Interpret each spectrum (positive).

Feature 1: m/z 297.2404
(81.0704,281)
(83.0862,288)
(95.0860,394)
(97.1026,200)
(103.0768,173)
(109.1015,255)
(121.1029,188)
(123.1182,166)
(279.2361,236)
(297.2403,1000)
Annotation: Ion formula probably C16H34NaO3+. Retention 6.6 min.
Peak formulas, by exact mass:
297.2403 C16H34NaO3+ precursor
123.1182 C9H15+
109.1015 C8H13+
103.0768 C5H11O2+
97.1026 C7H13+
95.0860 C7H11+
83.0862 C6H11+
81.0704 C6H9+

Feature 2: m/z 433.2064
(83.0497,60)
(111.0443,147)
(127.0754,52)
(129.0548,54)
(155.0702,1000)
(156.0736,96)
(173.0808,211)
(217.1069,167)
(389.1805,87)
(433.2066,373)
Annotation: Tentatively 1,4,7,14,17,20-hexaoxacyclohexacosane-8,13,21,26-tetrone, O=C1CCCCC(=O)OCCOCCOC(=O)CCCCC(=O)OCCOCCO1 (C20H32O10, [M+H]+). Retention 6.8 min.
Candidates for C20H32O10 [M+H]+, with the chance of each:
1,4,7,14,17,20-hexaoxacyclohexacosane-8,13,21,26-tetrone, O=C1CCCCC(=O)OCCOCCOC(=O)CCCCC(=O)OCCOCCO1: 67%
none of these: 33%
Peak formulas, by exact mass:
433.2066 C20H33O10+ precursor
389.1805 C18H29O9+ (loss of C2H4O)
217.1069 C10H17O5+
173.0808 C8H13O4+
155.0702 C8H11O3+
129.0548 C6H9O3+
127.0754 C7H11O2+
111.0443 C6H7O2+
83.0497 C5H7O+

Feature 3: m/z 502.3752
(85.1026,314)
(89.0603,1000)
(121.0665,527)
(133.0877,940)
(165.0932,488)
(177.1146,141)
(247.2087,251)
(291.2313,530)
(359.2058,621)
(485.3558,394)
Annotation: Ion formula probably C27H52NO7+. Another ion of the same compound would help confirm this. Retention 6.8 min.

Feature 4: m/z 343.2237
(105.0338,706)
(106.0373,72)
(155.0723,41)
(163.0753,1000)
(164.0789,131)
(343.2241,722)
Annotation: Candidate ion formulas, none certain: C17H31N2O5+ (84% of fragment height). Retention 6.5 min.

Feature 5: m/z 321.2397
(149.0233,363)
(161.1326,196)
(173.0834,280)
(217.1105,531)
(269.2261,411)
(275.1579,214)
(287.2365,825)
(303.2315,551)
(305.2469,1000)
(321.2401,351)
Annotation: Ion formula probably C18H34NaO3+. This scan alone may not settle the call. Retention 6.7 min.

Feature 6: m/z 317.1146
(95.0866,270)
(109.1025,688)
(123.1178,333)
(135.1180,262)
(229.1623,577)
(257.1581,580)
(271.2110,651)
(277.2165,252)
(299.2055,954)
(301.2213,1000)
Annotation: Ion formula probably C16H22KO4+. Another ion of the same compound would help confirm this. Retention 6.7 min.

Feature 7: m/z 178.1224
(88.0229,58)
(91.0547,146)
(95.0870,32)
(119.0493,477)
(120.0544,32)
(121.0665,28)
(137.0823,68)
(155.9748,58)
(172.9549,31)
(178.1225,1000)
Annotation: The ion is C11H16NO+. This scan alone may not settle the call. Retention 6.6 min.
Peak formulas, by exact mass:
178.1225 C11H16NO+ precursor
119.0493 C8H7O+ (loss of C3H9N)
95.0870 C7H11+ (loss of C4H5NO)
91.0547 C7H7+ (loss of C4H9NO)

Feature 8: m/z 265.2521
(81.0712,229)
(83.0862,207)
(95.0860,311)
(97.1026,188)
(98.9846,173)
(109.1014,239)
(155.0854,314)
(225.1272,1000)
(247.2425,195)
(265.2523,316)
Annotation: The ion is C18H33O+. Retention 6.7 min.
Peak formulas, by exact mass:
265.2523 C18H33O+ precursor
247.2425 C18H31+ (loss of H2O)
109.1014 C8H13+
97.1026 C7H13+
95.0860 C7H11+
83.0862 C6H11+
81.0712 C6H9+

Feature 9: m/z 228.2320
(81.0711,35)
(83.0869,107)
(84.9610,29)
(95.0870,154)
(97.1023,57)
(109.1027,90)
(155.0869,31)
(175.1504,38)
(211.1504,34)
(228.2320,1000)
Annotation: Ion formula probably C14H30NO+. Retention 6.5 min.

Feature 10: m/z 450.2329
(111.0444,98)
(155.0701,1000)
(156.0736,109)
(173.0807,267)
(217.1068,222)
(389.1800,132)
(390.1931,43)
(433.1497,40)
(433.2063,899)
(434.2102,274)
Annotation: [M+NH4]+ of C20H32O10, probably 1,4,7,14,17,20-hexaoxacyclohexacosane-8,13,21,26-tetrone, O=C1CCCCC(=O)OCCOCCOC(=O)CCCCC(=O)OCCOCCO1. Retention 6.7 min.
Candidates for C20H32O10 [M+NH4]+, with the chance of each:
1,4,7,14,17,20-hexaoxacyclohexacosane-8,13,21,26-tetrone, O=C1CCCCC(=O)OCCOCCOC(=O)CCCCC(=O)OCCOCCO1: 74%
none of these: 26%
Peak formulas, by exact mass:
433.2063 C20H33O10+ (loss of NH3)
389.1800 C18H29O9+ (loss of C2H7NO)
217.1068 C10H17O5+
173.0807 C8H13O4+
155.0701 C8H11O3+
111.0444 C6H7O2+

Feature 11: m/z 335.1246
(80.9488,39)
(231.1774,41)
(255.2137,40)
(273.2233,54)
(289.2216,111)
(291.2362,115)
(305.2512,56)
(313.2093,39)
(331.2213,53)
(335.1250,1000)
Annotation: Ion formula probably C19H20NaO4+. Another ion of the same compound would help confirm this. Retention 6.7 min.

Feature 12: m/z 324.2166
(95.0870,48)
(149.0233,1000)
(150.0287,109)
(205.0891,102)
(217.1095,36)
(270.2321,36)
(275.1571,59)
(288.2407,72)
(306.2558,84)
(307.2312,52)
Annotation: Ion formula probably C18H30NO4+. This scan alone may not settle the call. Retention 6.6 min.
Peak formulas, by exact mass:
149.0233 C8H5O3+
95.0870 C7H11+

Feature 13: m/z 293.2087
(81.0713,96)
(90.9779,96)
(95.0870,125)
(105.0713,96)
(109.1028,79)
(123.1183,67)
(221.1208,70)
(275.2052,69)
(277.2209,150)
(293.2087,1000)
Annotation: Small ions: 123.1183 C9H15+, 81.0713 C6H9+. Retention 6.5 min.

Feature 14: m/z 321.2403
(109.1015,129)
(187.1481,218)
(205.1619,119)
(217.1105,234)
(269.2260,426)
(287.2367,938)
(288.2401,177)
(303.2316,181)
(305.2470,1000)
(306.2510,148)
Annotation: Ion formula probably C18H34NaO3+. Retention 6.5 min.

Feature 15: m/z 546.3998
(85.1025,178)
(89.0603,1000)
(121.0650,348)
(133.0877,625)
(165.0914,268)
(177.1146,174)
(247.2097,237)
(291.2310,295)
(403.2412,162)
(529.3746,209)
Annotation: Tentatively CCCCCCCCCc1ccc(OCCOCCOCCOCCOCCOCCOCCO)cc1 or a related isomer (C29H52O8, [M+NH4]+). Class: Benzene and substituted derivatives. Retention 6.8 min.
Candidates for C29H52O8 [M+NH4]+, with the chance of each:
CCCCCCCCCc1ccc(OCCOCCOCCOCCOCCOCCOCCO)cc1: 22%
CCCCCCC(C)(C)c1ccc(OCCOCCOCCOCCOCCOCCOCCO)cc1: 18%
none of these: 60%
Peak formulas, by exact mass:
529.3746 C29H53O8+ (loss of NH3)
165.0914 C10H13O2+
121.0650 C8H9O+
85.1025 C6H13+

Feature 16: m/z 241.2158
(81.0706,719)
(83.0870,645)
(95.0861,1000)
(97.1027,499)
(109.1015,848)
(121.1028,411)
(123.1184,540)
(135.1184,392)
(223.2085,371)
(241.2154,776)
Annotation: Ion formula probably C15H29O2+. Another ion of the same compound would help confirm this. Retention 6.5 min.

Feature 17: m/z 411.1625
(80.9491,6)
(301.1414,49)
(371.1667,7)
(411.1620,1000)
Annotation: Tentatively 1,4,7,14,17-pentaoxacyclotricosane-8,13,18,23-tetrone, O=C1CCCCC(=O)OCCOC(=O)CCCCC(=O)OCCOCCO1 (C18H28O9, [M+Na]+). Another ion of the same compound would help confirm this. Retention 6.7 min.
Peak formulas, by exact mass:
411.1620 C18H28NaO9+ precursor
301.1414 C16H22NaO4+

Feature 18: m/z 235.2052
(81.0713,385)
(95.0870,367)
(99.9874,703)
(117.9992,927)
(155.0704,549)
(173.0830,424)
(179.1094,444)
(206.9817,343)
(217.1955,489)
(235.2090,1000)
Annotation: The ion is C16H27O+. This scan alone may not settle the call. Retention 6.6 min.

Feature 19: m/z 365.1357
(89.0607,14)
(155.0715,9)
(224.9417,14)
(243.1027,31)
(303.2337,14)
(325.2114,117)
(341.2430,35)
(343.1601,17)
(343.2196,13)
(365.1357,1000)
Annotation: The ion is C20H22NaO5+. Another ion of the same compound would help confirm this. Retention 6.5 min.

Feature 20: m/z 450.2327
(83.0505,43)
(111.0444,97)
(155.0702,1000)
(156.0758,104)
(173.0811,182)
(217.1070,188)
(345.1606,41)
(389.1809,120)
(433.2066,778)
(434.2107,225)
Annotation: [M+NH4]+ of C20H32O10, probably 1,4,7,14,17,20-hexaoxacyclohexacosane-8,13,21,26-tetrone, O=C1CCCCC(=O)OCCOCCOC(=O)CCCCC(=O)OCCOCCO1. Retention 6.6 min.
Candidates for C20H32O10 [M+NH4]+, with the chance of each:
1,4,7,14,17,20-hexaoxacyclohexacosane-8,13,21,26-tetrone, O=C1CCCCC(=O)OCCOCCOC(=O)CCCCC(=O)OCCOCCO1: 74%
none of these: 26%
Peak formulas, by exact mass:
433.2066 C20H33O10+ (loss of NH3)
389.1809 C18H29O9+ (loss of C2H7NO)
217.1070 C10H17O5+
173.0811 C8H13O4+
155.0702 C8H11O3+
111.0444 C6H7O2+
83.0505 C5H7O+

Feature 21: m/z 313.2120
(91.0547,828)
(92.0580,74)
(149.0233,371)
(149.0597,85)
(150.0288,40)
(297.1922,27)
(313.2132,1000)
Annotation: C19H30NaO2+; most likely C19H30O2 as [M+Na]+. No structure assigned. Another ion of the same compound would help confirm this. Retention 6.7 min.
Peak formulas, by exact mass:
313.2132 C19H30NaO2+ precursor
149.0597 C9H9O2+
91.0547 C7H7+

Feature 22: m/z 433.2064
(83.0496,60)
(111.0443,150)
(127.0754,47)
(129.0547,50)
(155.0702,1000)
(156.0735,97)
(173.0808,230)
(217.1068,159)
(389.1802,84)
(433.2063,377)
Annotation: Tentatively 1,4,7,14,17,20-hexaoxacyclohexacosane-8,13,21,26-tetrone, O=C1CCCCC(=O)OCCOCCOC(=O)CCCCC(=O)OCCOCCO1 (C20H32O10, [M+H]+). Retention 6.6 min.
Candidates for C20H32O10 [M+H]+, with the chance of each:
1,4,7,14,17,20-hexaoxacyclohexacosane-8,13,21,26-tetrone, O=C1CCCCC(=O)OCCOCCOC(=O)CCCCC(=O)OCCOCCO1: 67%
none of these: 33%
Peak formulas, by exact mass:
433.2063 C20H33O10+ precursor
389.1802 C18H29O9+ (loss of C2H4O)
217.1068 C10H17O5+
173.0808 C8H13O4+
155.0702 C8H11O3+
129.0547 C6H9O3+
127.0754 C7H11O2+
111.0443 C6H7O2+
83.0496 C5H7O+

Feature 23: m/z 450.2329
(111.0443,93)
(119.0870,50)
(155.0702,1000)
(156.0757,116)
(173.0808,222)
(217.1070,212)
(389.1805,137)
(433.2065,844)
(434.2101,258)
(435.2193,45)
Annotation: [M+NH4]+ of C20H32O10, probably 1,4,7,14,17,20-hexaoxacyclohexacosane-8,13,21,26-tetrone, O=C1CCCCC(=O)OCCOCCOC(=O)CCCCC(=O)OCCOCCO1. Class: Carboxylic acids and derivatives. Retention 6.5 min.
Candidates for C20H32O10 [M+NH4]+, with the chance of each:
1,4,7,14,17,20-hexaoxacyclohexacosane-8,13,21,26-tetrone, O=C1CCCCC(=O)OCCOCCOC(=O)CCCCC(=O)OCCOCCO1: 74%
none of these: 26%
Peak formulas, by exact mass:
433.2065 C20H33O10+ (loss of NH3)
389.1805 C18H29O9+ (loss of C2H7NO)
217.1070 C10H17O5+
173.0808 C8H13O4+
155.0702 C8H11O3+
119.0870 C9H11+
111.0443 C6H7O2+

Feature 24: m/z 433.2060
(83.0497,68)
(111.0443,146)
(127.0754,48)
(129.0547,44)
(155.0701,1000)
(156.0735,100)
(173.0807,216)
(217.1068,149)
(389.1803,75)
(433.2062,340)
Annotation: Tentatively 1,4,7,14,17,20-hexaoxacyclohexacosane-8,13,21,26-tetrone, O=C1CCCCC(=O)OCCOCCOC(=O)CCCCC(=O)OCCOCCO1 (C20H32O10, [M+H]+). Class: Carboxylic acids and derivatives. Retention 6.7 min.
Candidates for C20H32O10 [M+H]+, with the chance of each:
1,4,7,14,17,20-hexaoxacyclohexacosane-8,13,21,26-tetrone, O=C1CCCCC(=O)OCCOCCOC(=O)CCCCC(=O)OCCOCCO1: 67%
none of these: 33%
Peak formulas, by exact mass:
433.2062 C20H33O10+ precursor
389.1803 C18H29O9+ (loss of C2H4O)
217.1068 C10H17O5+
173.0807 C8H13O4+
155.0701 C8H11O3+
129.0547 C6H9O3+
127.0754 C7H11O2+
111.0443 C6H7O2+
83.0497 C5H7O+

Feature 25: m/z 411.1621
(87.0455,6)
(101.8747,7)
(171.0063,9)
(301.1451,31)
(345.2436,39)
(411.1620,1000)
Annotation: The ion is C18H28NaO9+. Another ion of the same compound would help confirm this. Retention 6.8 min.

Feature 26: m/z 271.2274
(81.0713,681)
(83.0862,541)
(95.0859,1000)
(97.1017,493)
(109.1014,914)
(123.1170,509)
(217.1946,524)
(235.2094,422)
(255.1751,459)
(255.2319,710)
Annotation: C16H31O3+; most likely C16H30O3 as [M+H]+. No structure assigned. Retention 6.7 min.
Peak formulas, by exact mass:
217.1946 C16H25+ (loss of 3 H2O)
123.1170 C9H15+
109.1014 C8H13+
97.1017 C7H13+
95.0859 C7H11+
83.0862 C6H11+
81.0713 C6H9+

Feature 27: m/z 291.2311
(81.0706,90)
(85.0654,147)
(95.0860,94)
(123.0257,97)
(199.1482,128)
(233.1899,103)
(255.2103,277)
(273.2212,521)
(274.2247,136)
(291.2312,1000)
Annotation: C19H31O2+; most likely C19H30O2 as [M+H]+. No structure assigned. Retention 6.6 min.
Candidates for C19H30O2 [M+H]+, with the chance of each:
Dihydrotestosterone, CC12CCC3C(CCC4CC(=O)CCC43C)C1CCC2O: 32%
CC12CC(=O)CC1CCC1C2CCC2(C)C1CCC2(C)O: 18%
CC1(O)CCC2C3CCC4CC(=O)CCC4C3CCC21C: 9%
CC12CCC3C(CCC4CCC(=O)CC43C)C1CCC2O (in silico): 3%
none of these: 38%
Peak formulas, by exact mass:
291.2312 C19H31O2+ precursor
273.2212 C19H29O+ (loss of H2O)
255.2103 C19H27+ (loss of 2 H2O)
233.1899 C16H25O+ (loss of C3H6O)
95.0860 C7H11+
85.0654 C5H9O+
81.0706 C6H9+

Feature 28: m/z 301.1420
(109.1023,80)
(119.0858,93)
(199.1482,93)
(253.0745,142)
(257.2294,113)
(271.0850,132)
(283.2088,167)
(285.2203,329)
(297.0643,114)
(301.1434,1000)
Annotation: Ion formula probably C16H22NaO4+. This scan alone may not settle the call. Retention 6.5 min.

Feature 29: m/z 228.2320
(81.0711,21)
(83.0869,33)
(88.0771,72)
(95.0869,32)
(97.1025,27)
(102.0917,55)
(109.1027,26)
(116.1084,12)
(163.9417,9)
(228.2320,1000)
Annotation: Likely Tetradecanamide, CCCCCCCCCCCCCC(N)=O or a close isomer (C14H29NO, [M+H]+). Retention 6.7 min.
Candidates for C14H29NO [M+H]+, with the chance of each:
Tetradecanamide, CCCCCCCCCCCCCC(N)=O: 76%
none of these: 24%
Peak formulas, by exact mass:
228.2320 C14H30NO+ precursor
116.1084 C6H14NO+
109.1027 C8H13+
102.0917 C5H12NO+
97.1025 C7H13+
95.0869 C7H11+
88.0771 C4H10NO+
83.0869 C6H11+
81.0711 C6H9+

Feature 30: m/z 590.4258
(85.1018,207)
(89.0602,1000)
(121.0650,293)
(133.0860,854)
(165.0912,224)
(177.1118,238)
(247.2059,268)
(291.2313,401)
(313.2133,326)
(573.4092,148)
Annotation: Tentatively CCCCCCCCCc1ccc(OCCOCCOCCOCCOCCOCCOCCOCCO)cc1 or a related isomer (C31H56O9, [M+NH4]+). Retention 6.8 min.
Candidates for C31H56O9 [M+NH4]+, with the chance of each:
CCCCCCCCCc1ccc(OCCOCCOCCOCCOCCOCCOCCOCCO)cc1: 30%
CCCCCCC(C)(C)c1ccc(OCCOCCOCCOCCOCCOCCOCCOCCO)cc1: 20%
none of these: 50%
Peak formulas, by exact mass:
291.2313 C19H31O2+
247.2059 C17H27O+
165.0912 C10H13O2+
121.0650 C8H9O+
85.1018 C6H13+

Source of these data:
Organism: Homo sapiens
MS platform: Q Exactive
Study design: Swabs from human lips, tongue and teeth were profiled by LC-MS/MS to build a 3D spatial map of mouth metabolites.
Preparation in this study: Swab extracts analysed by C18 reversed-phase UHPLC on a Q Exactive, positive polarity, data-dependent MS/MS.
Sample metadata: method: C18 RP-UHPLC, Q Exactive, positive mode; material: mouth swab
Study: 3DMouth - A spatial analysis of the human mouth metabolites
